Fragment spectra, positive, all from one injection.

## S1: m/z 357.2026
357.203[297] [C20H30NaO4+ (precursor)]
355.182[158]
337.100[61]
332.196[64]
323.203[61]
317.100[56]
315.334[59]
313.943[65]
301.182[67] [C19H25O3+ loss of CH5NaO]
283.007[59]
282.176[105]
281.173[1000]
279.193[64]
279.121[90]
276.205[64]
262.061[70]
252.197[74]
251.938[64]
248.127[56]
237.883[58]
221.125[74]
220.170[67]
214.091[90]
209.088[65]
207.096[158]
205.132[64]
199.069[71]
195.105[58]
193.022[61]
187.006[62]
183.118[71] [C14H15+]
179.911[62]
165.083[75]
144.998[65]
121.062[80] [C6H10NaO+]
101.000[64]
Tentative composition C20H30NaO4+. This scan alone may not settle the call. Confidence 0.68. Retention 3.7 min.

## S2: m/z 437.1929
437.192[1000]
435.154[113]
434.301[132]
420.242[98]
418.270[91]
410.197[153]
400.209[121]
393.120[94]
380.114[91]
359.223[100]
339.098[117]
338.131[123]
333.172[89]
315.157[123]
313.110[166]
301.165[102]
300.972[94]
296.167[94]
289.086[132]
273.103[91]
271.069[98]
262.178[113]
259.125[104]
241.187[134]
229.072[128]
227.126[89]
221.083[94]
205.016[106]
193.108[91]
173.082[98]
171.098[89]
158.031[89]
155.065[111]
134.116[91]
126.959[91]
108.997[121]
Tentative composition C24H30NaO6+. This ion alone may not settle the call. Retention 3.7 min.

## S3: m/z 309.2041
309.203[846] [C16H30NaO4+ (precursor)]
307.226[91]
307.163[86]
291.190[111] [C16H28NaO3+ loss of H2O]
264.213[49]
264.172[44]
249.175[80]
249.148[92] [C13H22NaO3+ loss of C3H8O]
245.130[42]
237.131[57]
236.136[155]
235.130[1000] [C12H20NaO3+ loss of C4H10O]
234.123[65]
227.060[44]
223.125[45]
222.111[41]
221.119[105]
212.173[49]
211.128[43]
210.186[44]
207.103[79]
203.139[41] [C12H20NaO+]
196.162[48]
194.128[165]
191.185[46]
189.124[89] [C11H18NaO+]
166.133[67]
166.098[85]
165.088[45] [C8H14NaO2+]
165.053[105]
151.110[41]
151.073[74] [C7H12NaO2+]
149.092[355] [C8H14NaO+]
141.014[45] [C4H6NaO4+]
122.069[45]
121.061[207] [C6H10NaO+]
Likely formula C16H30O4 ([M+Na]+, ion C16H30NaO4+). This scan alone may not settle the call. Confidence 0.81. Retention 4.7 min.

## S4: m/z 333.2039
333.202[574] [C18H30NaO4+ (precursor)]
331.212[51]
331.185[42]
331.157[71]
316.198[57]
315.193[146] [C18H28NaO3+ loss of H2O]
313.174[40]
299.206[38]
293.209[40]
289.156[51]
288.166[105]
287.162[646] [C16H24NaO3+ loss of C2H6O]
275.196[88] [C16H28NaO2+ loss of C2H2O2]
275.164[44]
248.131[108]
247.130[420] [C13H20NaO3+ loss of C5H10O]
246.158[60]
245.146[48]
243.136[46]
238.118[61]
230.084[64]
229.083[216]
208.103[110]
207.099[1000]
206.126[132]
205.115[55]
204.111[116]
195.094[58]
185.130[50]
175.072[36]
173.095[148]
171.004[37]
133.061[114] [C7H10NaO+]
121.023[66]
117.036[39]
104.091[36]
Likely formula C18H30O4 ([M+Na]+, ion C18H30NaO4+). Confidence 0.81. Retention 5.0 min.

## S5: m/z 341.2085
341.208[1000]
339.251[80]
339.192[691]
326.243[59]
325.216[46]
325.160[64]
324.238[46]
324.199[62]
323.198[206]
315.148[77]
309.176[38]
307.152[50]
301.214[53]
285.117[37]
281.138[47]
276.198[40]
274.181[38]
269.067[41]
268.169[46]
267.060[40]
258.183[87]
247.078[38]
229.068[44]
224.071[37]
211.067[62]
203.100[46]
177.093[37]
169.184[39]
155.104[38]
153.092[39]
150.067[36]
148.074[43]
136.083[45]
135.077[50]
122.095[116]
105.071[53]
Tentative composition C20H30NaO3+. This ion alone may not settle the call. Retention 5.0 min.

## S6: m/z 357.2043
357.203[268] [C20H30NaO4+ (precursor)]
355.239[23]
355.215[19]
355.157[36]
341.204[19]
340.199[35]
339.191[56] [C20H28NaO3+ loss of H2O]
299.196[42] [C18H28NaO2+ loss of C2H2O2]
288.923[16]
271.132[19]
256.125[17]
232.101[36]
231.100[160]
230.127[33]
222.099[19]
213.126[189]
213.096[16]
208.110[20]
207.156[16]
192.072[134]
191.069[1000]
191.036[21]
190.098[30]
190.058[33]
187.924[17]
180.071[49]
179.067[60] [C8H12NaO3+]
173.098[18]
167.072[40]
165.052[25]
152.044[16]
151.066[23]
149.055[21]
133.100[17]
122.036[21]
121.029[56] [C7H5O2+]
Tentative composition C20H30NaO4+. This ion alone may not settle the call. Confidence 0.64. Retention 5.5 min.

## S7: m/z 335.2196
335.217[377] [C20H31O4+ (precursor)]
333.258[85]
333.204[112]
327.180[90]
317.191[83]
316.260[94]
315.193[85]
300.116[92]
299.196[116]
298.203[92]
293.141[98]
277.214[87] [C18H29O2+ loss of C2H2O2]
276.247[87]
262.168[90]
255.215[88]
250.216[92]
242.104[103]
238.115[162]
229.159[140] [C16H21O+]
225.132[88]
223.122[83]
222.088[90]
207.134[138]
206.128[1000]
204.070[83]
202.173[85]
193.050[90] [C10H9O4+]
173.134[85] [C13H17+]
165.049[85]
150.094[85]
135.079[825] [C9H11O+]
131.085[98] [C10H11+]
129.053[99] [C6H9O3+]
112.115[81]
109.061[83]
93.069[88] [C7H9+]
Tentative composition C20H31O4+. This scan alone may not settle the call. Confidence 0.72. Retention 5.6 min.

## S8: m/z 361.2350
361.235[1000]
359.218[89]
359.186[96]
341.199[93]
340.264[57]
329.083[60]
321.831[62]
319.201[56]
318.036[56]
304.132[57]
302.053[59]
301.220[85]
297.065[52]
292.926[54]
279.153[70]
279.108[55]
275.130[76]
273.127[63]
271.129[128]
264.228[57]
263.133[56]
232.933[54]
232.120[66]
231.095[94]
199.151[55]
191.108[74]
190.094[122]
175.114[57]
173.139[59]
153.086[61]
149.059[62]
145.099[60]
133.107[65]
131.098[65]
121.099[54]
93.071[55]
Tentative composition C22H33O4+. This scan alone may not settle the call. Retention 6.0 min.

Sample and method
Organism: Cyanobacteria
MS platform: maXis
Preparation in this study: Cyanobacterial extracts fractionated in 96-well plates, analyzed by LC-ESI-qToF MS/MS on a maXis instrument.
This injection: method: LC-ESI-qToF MS/MS, maXis
Title: Cyanobacteria
